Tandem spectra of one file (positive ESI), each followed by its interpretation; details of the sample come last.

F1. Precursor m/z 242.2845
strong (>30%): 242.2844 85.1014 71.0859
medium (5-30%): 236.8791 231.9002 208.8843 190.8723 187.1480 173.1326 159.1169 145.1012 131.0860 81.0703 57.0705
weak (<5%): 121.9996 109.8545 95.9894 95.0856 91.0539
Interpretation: The ion is C16H36N+. Observed at 6.3 min.

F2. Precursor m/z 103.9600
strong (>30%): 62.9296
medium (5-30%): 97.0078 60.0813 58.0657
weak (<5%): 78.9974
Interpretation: Likely inorganic or metal-containing ion. Confidence 0.80. Observed at 6.7 min.

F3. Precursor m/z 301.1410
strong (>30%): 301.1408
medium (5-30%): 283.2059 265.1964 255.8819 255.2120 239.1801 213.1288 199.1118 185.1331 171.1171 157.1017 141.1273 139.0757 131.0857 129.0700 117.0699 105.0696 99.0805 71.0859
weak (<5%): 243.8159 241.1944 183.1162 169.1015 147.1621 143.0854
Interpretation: Tentative composition C16H22NaO4+. A better scan would help confirm this. Confidence 0.70. Observed at 6.8 min.
Annotated peaks: 301.1408: C16H22NaO4+ precursor; 199.1118: C14H15O+; 185.1331: C14H17+; 183.1162: C14H15+; 171.1171: C13H15+; 169.1015: C13H13+; 157.1017: C12H13+; 143.0854: C11H11+; 141.1273: C9H17O+; 139.0757: C8H11O2+; 131.0857: C10H11+; 129.0700: C10H9+; 117.0699: C9H9+; 105.0696: C8H9+; 99.0805: C6H11O+; 71.0859: C5H11+

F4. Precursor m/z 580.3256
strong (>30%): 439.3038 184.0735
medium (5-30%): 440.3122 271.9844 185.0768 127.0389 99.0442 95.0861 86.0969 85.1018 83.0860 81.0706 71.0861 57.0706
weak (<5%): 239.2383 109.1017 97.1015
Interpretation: Tentative composition C27H51NO10P+. Confidence 0.89. Observed at 6.8 min.
Annotated peaks: 184.0735: C5H15NO4P+; 127.0389: C6H7O3+; 99.0442: C5H7O2+; 95.0861: C7H11+; 86.0969: C5H12N+; 85.1018: C6H13+; 83.0860: C6H11+; 81.0706: C6H9+; 71.0861: C5H11+; 57.0706: C4H9+

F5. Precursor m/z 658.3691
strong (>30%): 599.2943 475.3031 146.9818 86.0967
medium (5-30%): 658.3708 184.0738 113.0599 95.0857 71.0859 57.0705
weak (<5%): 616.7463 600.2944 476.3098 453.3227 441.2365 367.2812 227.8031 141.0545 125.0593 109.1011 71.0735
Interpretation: Tentative composition C31H58NNaO10P+. Observed at 6.9 min.
Annotated peaks: 658.3708: C31H58NNaO10P+ precursor; 599.2943: C28H49NaO10P+ loss of C3H9N; 453.3227: C26H45O6+; 146.9818: C2H5NaO4P+; 125.0593: C7H9O2+; 113.0599: C6H9O2+; 95.0857: C7H11+; 86.0967: C5H12N+; 71.0859: C5H11+; 57.0705: C4H9+

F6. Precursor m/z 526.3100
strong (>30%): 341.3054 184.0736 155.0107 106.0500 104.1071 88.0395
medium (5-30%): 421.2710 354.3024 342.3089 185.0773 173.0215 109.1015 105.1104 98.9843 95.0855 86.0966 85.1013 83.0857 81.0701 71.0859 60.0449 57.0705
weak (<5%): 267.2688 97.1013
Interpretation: Fragments with one fitting formula: 109.1015 C8H13+, 106.0500 C3H8NO3+, 104.1071 C5H14NO+, 95.0855 C7H11+, 88.0395 C3H6NO2+, 86.0966 C5H12N+, 85.1013 C6H13+, 83.0857 C6H11+, 81.0701 C6H9+, 71.0859 C5H11+, 60.0449 C2H6NO+, 57.0705 C4H9+. No formula scored well. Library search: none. Observed at 6.9 min.

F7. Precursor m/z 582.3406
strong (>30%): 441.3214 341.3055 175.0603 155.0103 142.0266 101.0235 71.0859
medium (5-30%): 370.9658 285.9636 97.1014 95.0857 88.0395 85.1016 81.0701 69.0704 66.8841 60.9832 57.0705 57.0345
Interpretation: Tentatively the lipid PE 22:1;O2 (C27H52NO10P, [M+H]+). Confidence 0.87. Observed at 7.0 min.
Annotated peaks: 441.3214: C25H45O6+; 341.3055: C21H41O3+; 175.0603: C7H11O5+; 155.0103: C3H8O5P+; 142.0266: C2H9NO4P+; 101.0235: C4H5O3+; 97.1014: C7H13+; 95.0857: C7H11+; 88.0395: C3H6NO2+; 85.1016: C6H13+; 81.0701: C6H9+; 71.0859: C5H11+; 69.0704: C5H9+; 57.0705: C4H9+; 57.0345: C3H5O+

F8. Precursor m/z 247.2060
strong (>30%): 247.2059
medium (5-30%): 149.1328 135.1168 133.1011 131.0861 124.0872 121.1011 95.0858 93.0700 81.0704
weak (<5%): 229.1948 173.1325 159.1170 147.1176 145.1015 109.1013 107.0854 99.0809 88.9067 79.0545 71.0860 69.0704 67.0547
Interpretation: The ion is C17H27O+. Confidence 1.00. Observed at 7.0 min.
Annotated peaks: 247.2059: C17H27O+ precursor; 229.1948: C17H25+ loss of H2O; 173.1325: C13H17+ loss of C4H10O; 159.1170: C12H15+ loss of C5H12O; 149.1328: C11H17+ loss of C6H10O; 147.1176: C11H15+; 145.1015: C11H13+; 135.1168: C10H15+; 133.1011: C10H13+; 131.0861: C10H11+; 121.1011: C9H13+; 109.1013: C8H13+; 107.0854: C8H11+; 99.0809: C6H11O+; 95.0858: C7H11+; 93.0700: C7H9+; 81.0704: C6H9+; 79.0545: C6H7+; 71.0860: C5H11+; 69.0704: C5H9+; 67.0547: C5H7+

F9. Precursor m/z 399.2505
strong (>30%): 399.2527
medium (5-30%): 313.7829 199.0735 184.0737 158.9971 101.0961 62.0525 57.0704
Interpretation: Fragments with one fitting formula: 101.0961 C6H13O+, 57.0704 C4H9+. Candidate ion formulas, none certain: C18H40O7P+, score 0.27. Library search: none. Observed at 7.0 min.

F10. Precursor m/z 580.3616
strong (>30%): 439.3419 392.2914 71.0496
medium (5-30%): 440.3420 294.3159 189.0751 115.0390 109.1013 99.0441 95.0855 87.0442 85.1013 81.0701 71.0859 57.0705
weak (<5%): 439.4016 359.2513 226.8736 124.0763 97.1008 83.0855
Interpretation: Tentatively the lipid PE 23:1;O (C28H54NO9P, [M+H]+). Confidence 0.80. Observed at 7.2 min.
Annotated peaks: 439.3419: C26H47O5+; 392.2914: C20H43NO4P+; 294.3159: C20H40N+; 189.0751: C8H13O5+; 124.0763: C7H10NO+; 115.0390: C5H7O3+; 109.1013: C8H13+; 99.0441: C5H7O2+; 97.1008: C7H13+; 95.0855: C7H11+; 87.0442: C4H7O2+; 85.1013: C6H13+; 81.0701: C6H9+; 71.0859: C5H11+; 71.0496: C4H7O+; 57.0705: C4H9+

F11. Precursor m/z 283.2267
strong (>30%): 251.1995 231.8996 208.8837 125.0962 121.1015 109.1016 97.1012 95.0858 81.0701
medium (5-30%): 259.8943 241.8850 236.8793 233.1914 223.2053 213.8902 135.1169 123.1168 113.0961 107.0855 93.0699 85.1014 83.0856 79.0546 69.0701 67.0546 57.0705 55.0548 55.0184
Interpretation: Tentatively the lipid FA 16:2;O methyl ester (C17H30O3, [M+H]+). Confidence 0.57. Observed at 7.2 min.
Annotated peaks: 223.2053: C15H27O+ loss of C2H4O2; 135.1169: C10H15+; 125.0962: C8H13O+; 123.1168: C9H15+; 121.1015: C9H13+; 113.0961: C7H13O+; 109.1016: C8H13+; 107.0855: C8H11+; 97.1012: C7H13+; 95.0858: C7H11+; 93.0699: C7H9+; 85.1014: C6H13+; 83.0856: C6H11+; 81.0701: C6H9+; 79.0546: C6H7+; 69.0701: C5H9+; 67.0546: C5H7+; 57.0705: C4H9+; 55.0548: C4H7+; 55.0184: C3H3O+

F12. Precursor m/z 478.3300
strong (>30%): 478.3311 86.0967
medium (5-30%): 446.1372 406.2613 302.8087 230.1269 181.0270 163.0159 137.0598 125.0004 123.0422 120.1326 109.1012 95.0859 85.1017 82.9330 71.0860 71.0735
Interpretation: Likely the lipid LPC 16:0 (C24H50NO7P, [M+H-H2O]+). Confidence 0.70. Observed at 7.3 min.
Annotated peaks: 478.3311: C24H49NO6P+ precursor; 181.0270: C5H10O5P+; 163.0159: C5H8O4P+; 137.0598: C8H9O2+; 125.0004: C2H6O4P+; 109.1012: C8H13+; 95.0859: C7H11+; 86.0967: C5H12N+; 85.1017: C6H13+; 71.0860: C5H11+

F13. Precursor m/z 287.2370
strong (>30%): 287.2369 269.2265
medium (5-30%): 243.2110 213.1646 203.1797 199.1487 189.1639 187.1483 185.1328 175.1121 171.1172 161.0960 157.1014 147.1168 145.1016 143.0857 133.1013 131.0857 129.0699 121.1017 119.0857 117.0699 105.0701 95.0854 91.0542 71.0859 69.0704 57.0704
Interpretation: Ion C20H31O+, likely [M+H-H2O]+ of C20H32O2; structure open. Confidence 0.86. Observed at 7.3 min.
Annotated peaks: 287.2369: C20H31O+ precursor; 269.2265: C20H29+ loss of H2O; 243.2110: C18H27+ loss of C2H4O; 213.1646: C16H21+ loss of C4H10O; 203.1797: C15H23+ loss of C5H8O; 199.1487: C15H19+ loss of C5H12O; 189.1639: C14H21+ loss of C6H10O; 187.1483: C14H19+; 185.1328: C14H17+; 175.1121: C12H15O+; 171.1172: C13H15+; 161.0960: C11H13O+; 157.1014: C12H13+; 147.1168: C11H15+; 145.1016: C11H13+; 143.0857: C11H11+; 133.1013: C10H13+; 131.0857: C10H11+; 129.0699: C10H9+; 121.1017: C9H13+; 119.0857: C9H11+; 117.0699: C9H9+; 105.0701: C8H9+; 95.0854: C7H11+; 91.0542: C7H7+; 71.0859: C5H11+; 69.0704: C5H9+; 57.0704: C4H9+

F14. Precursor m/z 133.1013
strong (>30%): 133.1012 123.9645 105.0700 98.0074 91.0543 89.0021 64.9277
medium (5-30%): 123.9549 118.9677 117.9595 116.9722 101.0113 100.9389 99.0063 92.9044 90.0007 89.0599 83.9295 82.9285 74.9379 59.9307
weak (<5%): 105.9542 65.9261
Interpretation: Tentative composition C10H13+. Much of the strong signal is not assigned to this ion. Observed at 7.4 min.

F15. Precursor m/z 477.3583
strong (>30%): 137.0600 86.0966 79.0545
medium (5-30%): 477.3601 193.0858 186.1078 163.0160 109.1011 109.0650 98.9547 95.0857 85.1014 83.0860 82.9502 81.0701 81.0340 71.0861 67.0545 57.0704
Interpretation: Fragments with one fitting formula: 109.1011 C8H13+, 109.0650 C7H9O+, 95.0857 C7H11+, 86.0966 C5H12N+, 85.1014 C6H13+, 83.0860 C6H11+, 81.0701 C6H9+, 81.0340 C5H5O+, 79.0545 C6H7+, 71.0861 C5H11+, 67.0545 C5H7+, 57.0704 C4H9+. No formula scored well. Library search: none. Observed at 7.4 min.

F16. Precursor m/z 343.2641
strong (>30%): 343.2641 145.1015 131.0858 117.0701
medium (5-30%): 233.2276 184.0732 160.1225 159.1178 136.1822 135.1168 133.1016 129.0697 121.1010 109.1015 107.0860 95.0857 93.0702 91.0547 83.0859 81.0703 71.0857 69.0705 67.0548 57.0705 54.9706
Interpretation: Candidate ion formulas, none certain: C23H35O2+, score 0.81. Assuming C23H35O2+: fragments: 233.2276 C17H29+, 159.1178 C12H15+, 145.1015 C11H13+, 135.1168 C10H15+, 133.1016 C10H13+, 131.0858 C10H11+, 129.0697 C10H9+, 121.1010 C9H13+, 117.0701 C9H9+, 109.1015 C8H13+, 107.0860 C8H11+, 95.0857 C7H11+, 93.0702 C7H9+, 91.0547 C7H7+, 83.0859 C6H11+, 81.0703 C6H9+, 71.0857 C5H11+, 69.0705 C5H9+, 67.0548 C5H7+, 57.0705 C4H9+. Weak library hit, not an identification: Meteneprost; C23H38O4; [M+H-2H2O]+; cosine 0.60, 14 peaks. Observed at 7.5 min.

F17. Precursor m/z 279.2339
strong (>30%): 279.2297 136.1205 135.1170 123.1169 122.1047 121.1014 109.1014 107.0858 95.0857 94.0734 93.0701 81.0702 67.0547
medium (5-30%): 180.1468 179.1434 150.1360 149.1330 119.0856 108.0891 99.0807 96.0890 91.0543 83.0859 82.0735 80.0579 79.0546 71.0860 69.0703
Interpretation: Fragments with one fitting formula: 149.1330 C11H17+, 135.1170 C10H15+, 123.1169 C9H15+, 121.1014 C9H13+, 119.0856 C9H11+, 109.1014 C8H13+, 107.0858 C8H11+, 99.0807 C6H11O+, 95.0857 C7H11+, 93.0701 C7H9+, 91.0543 C7H7+, 83.0859 C6H11+, 81.0702 C6H9+, 79.0546 C6H7+, 71.0860 C5H11+, 69.0703 C5H9+, 67.0547 C5H7+. No formula scored well. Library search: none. Observed at 7.5 min.

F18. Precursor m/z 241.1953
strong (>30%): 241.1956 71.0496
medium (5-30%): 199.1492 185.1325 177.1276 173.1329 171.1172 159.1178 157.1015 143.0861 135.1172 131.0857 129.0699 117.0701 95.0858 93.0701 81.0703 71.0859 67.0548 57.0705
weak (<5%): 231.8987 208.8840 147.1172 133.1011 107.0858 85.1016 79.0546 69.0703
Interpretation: Tentative composition C18H25+. Confidence 0.80. Observed at 7.5 min.
Annotated peaks: 241.1956: C18H25+ precursor; 199.1492: C15H19+ loss of C3H6; 185.1325: C14H17+ loss of C4H8; 173.1329: C13H17+ loss of C5H8; 171.1172: C13H15+ loss of C5H10; 159.1178: C12H15+ loss of C6H10; 157.1015: C12H13+ loss of C6H12; 147.1172: C11H15+ loss of C7H10; 143.0861: C11H11+ loss of C7H14; 135.1172: C10H15+; 133.1011: C10H13+; 131.0857: C10H11+; 129.0699: C10H9+; 117.0701: C9H9+; 107.0858: C8H11+; 95.0858: C7H11+; 93.0701: C7H9+; 85.1016: C6H13+; 81.0703: C6H9+; 79.0546: C6H7+; 71.0859: C5H11+; 69.0703: C5H9+; 67.0548: C5H7+; 57.0705: C4H9+

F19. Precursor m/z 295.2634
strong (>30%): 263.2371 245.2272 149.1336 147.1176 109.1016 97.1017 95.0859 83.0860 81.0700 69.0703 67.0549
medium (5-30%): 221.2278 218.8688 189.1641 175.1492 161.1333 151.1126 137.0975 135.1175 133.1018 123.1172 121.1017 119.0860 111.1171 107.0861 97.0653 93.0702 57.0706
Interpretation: Tentatively the lipid FA 18:1;O methyl ester (C19H36O3, [M+H-H2O]+). Confidence 0.65. Observed at 7.5 min.
Annotated peaks: 263.2371: C18H31O+ loss of CH4O; 245.2272: C18H29+ loss of CH6O2; 161.1333: C12H17+; 151.1126: C10H15O+; 149.1336: C11H17+; 147.1176: C11H15+; 135.1175: C10H15+; 133.1018: C10H13+; 123.1172: C9H15+; 121.1017: C9H13+; 119.0860: C9H11+; 111.1171: C8H15+; 109.1016: C8H13+; 107.0861: C8H11+; 97.1017: C7H13+; 97.0653: C6H9O+; 95.0859: C7H11+; 93.0702: C7H9+; 83.0860: C6H11+; 81.0700: C6H9+; 69.0703: C5H9+; 67.0549: C5H7+; 57.0706: C4H9+

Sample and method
Species: Mus musculus
MS platform: Q Exactive
Study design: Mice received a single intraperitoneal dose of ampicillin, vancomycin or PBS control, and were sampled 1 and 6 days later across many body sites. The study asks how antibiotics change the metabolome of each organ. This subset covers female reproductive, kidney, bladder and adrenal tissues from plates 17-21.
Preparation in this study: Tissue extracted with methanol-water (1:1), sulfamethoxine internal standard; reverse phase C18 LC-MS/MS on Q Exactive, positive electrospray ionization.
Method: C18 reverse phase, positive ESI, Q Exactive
Extract: methanol-water (1:1)
Material: adrenal gland
Sex: female
Dataset: ABX 3D Mouse Plates 17-21
MassIVE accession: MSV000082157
